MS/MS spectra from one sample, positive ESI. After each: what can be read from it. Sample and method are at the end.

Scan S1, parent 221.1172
LARGE (> 25 %): 156.969 / 165.055 [C9H9O3+] / 179.106 [C11H15O2+] / 221.117 [C13H17O3+ (precursor)] / 138.959
SMALL (≤ 25 %): 57.070 [C4H9+] / 137.060 [C8H9O2+] / 161.096 [C11H13O+] / 113.964 / 72.937 / 90.948 / 179.985 / 174.981 / 193.121 [C12H17O2+] / 133.101 [C10H13+] / 71.049 / 163.076 / 125.033
Annotation: Composition C13H17O3+; not identified further. Confidence 0.99. tR 6.4 min.
Ranked candidates for C13H16O3 [M+H]+: 1-(5-Acetyl-2-hydroxyphenyl)-3-methylbutan-1-one, CC(=O)c1ccc(O)c(C(=O)CC(C)C)c1 (12%); other (88%)

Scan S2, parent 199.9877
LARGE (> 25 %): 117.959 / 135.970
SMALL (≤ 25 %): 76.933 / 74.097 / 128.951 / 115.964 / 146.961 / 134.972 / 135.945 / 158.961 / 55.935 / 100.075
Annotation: Likely inorganic or metal-containing ion. Confidence 0.80. tR 6.5 min.

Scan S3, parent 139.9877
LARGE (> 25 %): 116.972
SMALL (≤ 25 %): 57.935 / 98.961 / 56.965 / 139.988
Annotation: Likely inorganic or metal-containing ion. This scan alone may not settle the call. Confidence 0.78. tR 6.4 min.

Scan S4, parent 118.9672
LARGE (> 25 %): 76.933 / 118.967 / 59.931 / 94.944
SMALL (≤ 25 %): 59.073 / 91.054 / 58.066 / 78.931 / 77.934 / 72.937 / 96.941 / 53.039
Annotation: Likely inorganic or metal-containing ion. Confidence 0.80. tR 6.6 min.

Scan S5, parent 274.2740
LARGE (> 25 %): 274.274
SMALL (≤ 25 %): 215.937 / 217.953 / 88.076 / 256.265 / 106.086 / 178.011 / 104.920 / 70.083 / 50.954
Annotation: Composition C16H36NO2+; not identified further. tR 6.8 min.

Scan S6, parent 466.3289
LARGE (> 25 %): 62.060 [C2H8NO+] / 98.984 [H4O4P+] / 173.021 [C3H10O6P+] / 97.101 [C7H13+] / 111.117 [C8H15+]
SMALL (≤ 25 %): 83.086 [C6H11+] / 69.070 [C5H9+] / 57.070 [C4H9+] / 95.085 [C7H11+] / 423.285 [C21H44O6P+] / 75.044 [C3H7O2+] / 417.753 / 155.010 [C3H8O5P+] / 81.070 [C6H9+] / 85.101 [C6H13+] / 71.086 [C5H11+] / 135.179 / 67.055 [C5H7+]
Annotation: C23H49NO6P+; most likely C23H48NO6P as [M+H]+. No structure assigned. Confidence 0.99. tR 6.5 min.

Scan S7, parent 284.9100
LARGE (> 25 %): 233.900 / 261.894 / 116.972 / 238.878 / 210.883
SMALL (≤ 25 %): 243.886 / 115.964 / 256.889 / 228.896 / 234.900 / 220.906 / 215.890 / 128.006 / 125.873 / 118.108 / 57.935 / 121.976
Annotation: Likely inorganic or metal-containing ion. Confidence 0.80. tR 6.7 min.

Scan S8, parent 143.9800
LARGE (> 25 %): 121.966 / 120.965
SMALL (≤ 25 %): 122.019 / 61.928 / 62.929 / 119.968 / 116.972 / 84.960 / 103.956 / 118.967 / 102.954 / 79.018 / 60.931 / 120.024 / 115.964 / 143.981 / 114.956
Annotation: Likely inorganic or metal-containing ion. Confidence 0.80. tR 6.7 min.

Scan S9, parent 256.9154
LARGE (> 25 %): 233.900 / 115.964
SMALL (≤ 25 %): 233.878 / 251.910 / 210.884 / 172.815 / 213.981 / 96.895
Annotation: Likely inorganic or metal-containing ion. Confidence 0.80. tR 6.4 min.

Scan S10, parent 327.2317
LARGE (> 25 %): 327.232 [C22H31O2+ (precursor)]
SMALL (≤ 25 %): 263.891 / 81.070 [C6H9+] / 145.101 [C11H13+] / 157.101 [C12H13+] / 95.016 / 119.085 [C9H11+] / 117.070 [C9H9+] / 131.085 [C10H11+] / 267.209 / 143.085 [C11H11+] / 235.896 / 310.310 / 107.086 [C8H11+] / 159.117 [C12H15+] / 118.967 / 95.085 [C7H11+] / 147.117 [C11H15+]
Annotation: Composition C22H31O2+; not identified further. Confidence 0.98. tR 6.5 min.
Ranked candidates: C#CC1(OC(C)=O)CCC2C3CCC4=CCCCC4C3CCC21C as [M+H]+ (10%); Ambiguanol, CC(=O)C12OC1(C)CC1C3CC=C4CC(O)CCC4(C)C3CCC12C as [M+H-H2O]+ (6%); CC12CCC(O)C=C1CCC1C2CCC2(C)C1CCC21CCC(=O)O1 as [M+H-H2O]+ (5%); CC(=O)C1(O)CCC2C3C=C(C)C4=CC=CCC4(C)C3CCC21C as [M+H]+ (5%); CC(=O)OC1CCC2(C)C(=CCC3C2CCC24CC=C2CCC34)C1 as [M+H]+ (4%); other (70%)

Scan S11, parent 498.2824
LARGE (> 25 %): 313.273 [C19H37O3+] / 88.039 [C3H6NO2+] / 155.010 [C3H8O5P+] / 106.050 [C3H8NO3+]
SMALL (≤ 25 %): 104.107 [C5H14NO+] / 57.070 [C4H9+] / 184.074 [C5H15NO4P+] / 326.269 [C19H36NO3+] / 71.086 [C5H11+] / 393.240 [C19H38O6P+] / 95.086 [C7H11+] / 98.984 [H4O4P+] / 85.101 [C6H13+] / 60.045 [C2H6NO+] / 173.022 [C3H10O6P+] / 86.096 [C5H12N+] / 314.277 / 184.210
Annotation: Tentatively the lipid LPS 16:0 (C22H44NO9P, [M+H]+). Confidence 0.60. tR 6.4 min.

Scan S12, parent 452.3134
LARGE (> 25 %): 280.299 [C19H38N+] / 298.310 [C19H40NO+]
SMALL (≤ 25 %): 434.301 / 452.308 [C22H47NO6P+ (precursor)] / 312.202 / 168.219
Annotation: Tentatively the lipid LPE O-17:1 (C22H46NO6P, [M+H]+). This scan alone may not settle the call. Confidence 0.78. tR 6.7 min.

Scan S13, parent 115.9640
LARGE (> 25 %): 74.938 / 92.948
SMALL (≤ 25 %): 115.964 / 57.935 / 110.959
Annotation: Likely inorganic or metal-containing ion. Confidence 0.80. tR 6.4 min.

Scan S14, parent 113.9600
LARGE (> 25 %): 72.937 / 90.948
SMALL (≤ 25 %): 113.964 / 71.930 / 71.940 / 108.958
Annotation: Likely inorganic or metal-containing ion. Confidence 0.80. tR 6.4 min.

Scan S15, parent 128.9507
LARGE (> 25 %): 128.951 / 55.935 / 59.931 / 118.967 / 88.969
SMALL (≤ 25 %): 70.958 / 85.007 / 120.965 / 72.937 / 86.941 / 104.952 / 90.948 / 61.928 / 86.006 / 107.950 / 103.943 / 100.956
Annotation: Likely inorganic or metal-containing ion. Confidence 0.80. tR 6.6 min.

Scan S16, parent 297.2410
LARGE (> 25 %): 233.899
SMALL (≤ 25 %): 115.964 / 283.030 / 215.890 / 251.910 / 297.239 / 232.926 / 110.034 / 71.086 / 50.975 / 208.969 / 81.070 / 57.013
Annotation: Likely inorganic or metal-containing ion. Confidence 0.80. tR 6.8 min.

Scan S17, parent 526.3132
LARGE (> 25 %): 184.073 [C5H15NO4P+] / 185.077
SMALL (≤ 25 %): 86.096 [C5H12N+] / 341.306 [C21H41O3+] / 88.039 [C3H6NO2+] / 186.078 / 125.000 [C2H6O4P+] / 106.050
Annotation: Tentatively the lipid LPS 18:0 (C24H48NO9P, [M+H]+). Confidence 0.55. tR 6.7 min.

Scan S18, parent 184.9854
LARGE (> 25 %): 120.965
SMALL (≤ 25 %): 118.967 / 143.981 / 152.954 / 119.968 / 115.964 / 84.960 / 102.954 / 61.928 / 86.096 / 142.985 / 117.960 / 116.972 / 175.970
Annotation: Likely inorganic or metal-containing ion. Confidence 0.80. tR 6.8 min.

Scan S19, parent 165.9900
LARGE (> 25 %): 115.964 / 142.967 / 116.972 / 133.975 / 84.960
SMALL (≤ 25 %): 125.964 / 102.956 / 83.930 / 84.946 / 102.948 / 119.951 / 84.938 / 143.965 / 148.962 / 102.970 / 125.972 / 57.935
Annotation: Likely inorganic or metal-containing ion. Confidence 0.80. tR 6.6 min.

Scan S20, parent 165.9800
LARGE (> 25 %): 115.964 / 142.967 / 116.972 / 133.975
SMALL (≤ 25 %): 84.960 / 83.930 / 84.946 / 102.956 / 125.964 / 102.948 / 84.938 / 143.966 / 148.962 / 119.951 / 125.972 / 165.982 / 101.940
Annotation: Likely inorganic or metal-containing ion. Confidence 0.80. tR 6.5 min.

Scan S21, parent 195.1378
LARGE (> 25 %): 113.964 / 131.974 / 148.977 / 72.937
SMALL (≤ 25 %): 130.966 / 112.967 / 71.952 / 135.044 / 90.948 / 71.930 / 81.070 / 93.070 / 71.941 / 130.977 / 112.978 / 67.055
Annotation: C12H19O2+; most likely C12H18O2 as [M+H]+. No structure assigned. Much of the strong signal is not assigned to this ion. tR 6.5 min.

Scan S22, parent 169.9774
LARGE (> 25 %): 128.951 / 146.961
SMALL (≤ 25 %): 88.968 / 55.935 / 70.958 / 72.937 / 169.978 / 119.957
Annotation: Likely inorganic or metal-containing ion. Confidence 0.80. tR 6.8 min.

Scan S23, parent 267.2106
LARGE (> 25 %): 267.210 [C20H27+ (precursor)] / 220.906 / 183.117 [C14H15+]
SMALL (≤ 25 %): 141.070 [C11H9+] / 197.132 [C15H17+] / 202.896 / 192.911 / 169.101 [C13H13+] / 211.148 [C16H19+] / 174.901 / 67.055 [C5H7+] / 221.907 / 199.148 [C15H19+] / 129.070 [C10H9+] / 225.164 [C17H21+] / 238.916 / 155.086 [C12H11+] / 105.070 [C8H9+]
Annotation: Ion formula probably C20H27+. Confidence 0.57. tR 6.6 min.

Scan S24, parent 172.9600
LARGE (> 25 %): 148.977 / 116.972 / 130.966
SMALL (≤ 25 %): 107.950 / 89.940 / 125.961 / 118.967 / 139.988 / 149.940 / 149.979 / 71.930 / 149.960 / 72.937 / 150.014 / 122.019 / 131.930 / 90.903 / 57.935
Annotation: Likely inorganic or metal-containing ion. Confidence 0.80. tR 6.5 min.

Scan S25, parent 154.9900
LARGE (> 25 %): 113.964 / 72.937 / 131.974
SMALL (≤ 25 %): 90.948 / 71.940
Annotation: Likely inorganic or metal-containing ion. Confidence 0.80. tR 6.4 min.

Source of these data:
Source: Mus musculus
Acquired on: Q Exactive
Preparation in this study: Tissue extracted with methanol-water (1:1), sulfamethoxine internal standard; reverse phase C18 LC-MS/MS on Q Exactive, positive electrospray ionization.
Extract: methanol-water (1:1)
Method: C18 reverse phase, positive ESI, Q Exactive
Material: uterine cervix
Sex: female
Project: ABX 3D Mouse Plates 17-21
